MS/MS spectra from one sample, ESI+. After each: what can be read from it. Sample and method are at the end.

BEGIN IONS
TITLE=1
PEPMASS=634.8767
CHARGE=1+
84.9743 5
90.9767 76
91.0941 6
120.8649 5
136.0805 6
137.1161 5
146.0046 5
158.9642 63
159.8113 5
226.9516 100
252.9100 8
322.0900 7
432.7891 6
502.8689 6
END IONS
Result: Reads as inorganic or metal-containing ion. (p = 0.80). tR 6.4 min.

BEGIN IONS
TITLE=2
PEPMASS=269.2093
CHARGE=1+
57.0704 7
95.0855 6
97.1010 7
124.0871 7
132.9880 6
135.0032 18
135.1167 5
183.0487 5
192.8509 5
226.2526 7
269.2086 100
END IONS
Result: Composition C14H30NaO3+; not identified further. Another ion of the same compound would help confirm this. tR 6.4 min.

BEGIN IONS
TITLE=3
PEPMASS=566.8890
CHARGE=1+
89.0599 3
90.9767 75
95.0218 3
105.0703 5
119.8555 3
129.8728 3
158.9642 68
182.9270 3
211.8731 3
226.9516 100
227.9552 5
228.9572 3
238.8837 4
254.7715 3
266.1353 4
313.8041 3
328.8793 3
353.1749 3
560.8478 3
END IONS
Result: Reads as inorganic or metal-containing ion. (p = 0.80). tR 6.5 min.

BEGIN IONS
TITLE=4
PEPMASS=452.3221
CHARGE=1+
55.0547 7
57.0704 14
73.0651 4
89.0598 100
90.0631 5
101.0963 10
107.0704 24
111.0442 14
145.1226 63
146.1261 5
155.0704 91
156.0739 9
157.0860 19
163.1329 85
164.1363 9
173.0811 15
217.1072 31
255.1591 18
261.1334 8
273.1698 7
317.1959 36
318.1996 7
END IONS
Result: Fragments: 163.1329 C8H19O3+, 155.0704 C8H11O3+, 89.0598 C4H9O2+. Likely Bis[2-(2-butoxyethoxy)ethyl] hexandioate, CCCCOCCOCCOC(=O)CCCCC(=O)OCCOCCOCCCC (C22H42O8, [M+NH4]+). (p = 0.71). tR 6.5 min.
Possible structures for C22H42O8 [M+NH4]+ (probability): Bis[2-(2-butoxyethoxy)ethyl] hexandioate, CCCCOCCOCCOC(=O)CCCCC(=O)OCCOCCOCCCC: 0.71 | bis[2-(2-butoxyethoxy)ethyl] 2-propylpropanedioate, CCCCOCCOCCOC(=O)C(CCC)C(=O)OCCOCCOCCCC: 0.03 | not listed: 0.26

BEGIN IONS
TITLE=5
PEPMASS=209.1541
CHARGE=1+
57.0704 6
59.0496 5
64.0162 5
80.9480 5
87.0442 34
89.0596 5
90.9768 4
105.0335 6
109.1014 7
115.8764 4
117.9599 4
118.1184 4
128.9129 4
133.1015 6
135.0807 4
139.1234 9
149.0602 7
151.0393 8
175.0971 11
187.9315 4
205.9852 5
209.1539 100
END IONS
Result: Composition C13H21O2+; not identified further. This scan alone may not settle the call. tR 6.4 min.

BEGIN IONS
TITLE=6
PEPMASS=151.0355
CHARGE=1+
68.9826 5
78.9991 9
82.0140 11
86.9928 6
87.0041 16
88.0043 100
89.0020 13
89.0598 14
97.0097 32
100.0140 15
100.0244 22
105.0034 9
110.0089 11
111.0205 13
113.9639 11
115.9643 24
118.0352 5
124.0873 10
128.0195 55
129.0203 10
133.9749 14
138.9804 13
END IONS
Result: Likely magnesium adduct ion: MgC5H7N2O2+. This scan alone may not settle the call. (p = 0.77). tR 6.4 min.

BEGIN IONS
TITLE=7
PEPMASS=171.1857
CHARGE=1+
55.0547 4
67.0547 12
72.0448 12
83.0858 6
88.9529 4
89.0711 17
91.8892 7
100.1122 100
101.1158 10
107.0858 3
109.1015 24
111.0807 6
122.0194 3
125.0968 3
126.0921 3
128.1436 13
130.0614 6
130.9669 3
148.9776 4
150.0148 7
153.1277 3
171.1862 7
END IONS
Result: Main product ions: 128.1436 C8H18N+, 100.1122 C6H14N+, 83.0858 C6H11+, 67.0547 C5H7+. C10H23N2+; most likely C10H22N2 as [M+H]+. No structure assigned. (p = 0.88). tR 6.4 min.

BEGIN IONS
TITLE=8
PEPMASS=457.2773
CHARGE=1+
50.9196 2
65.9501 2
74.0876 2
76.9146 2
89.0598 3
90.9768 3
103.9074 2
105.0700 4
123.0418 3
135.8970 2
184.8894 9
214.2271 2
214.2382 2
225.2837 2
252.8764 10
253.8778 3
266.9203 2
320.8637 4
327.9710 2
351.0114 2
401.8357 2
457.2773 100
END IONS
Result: Composition C22H42NaO8+; not identified further. Another ion of the same compound would help confirm this. tR 6.4 min.

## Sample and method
Instrument: Q Exactive
Study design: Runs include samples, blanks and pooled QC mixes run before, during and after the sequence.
Project: Laboratory UC Berkeley Metabolomics
Accession: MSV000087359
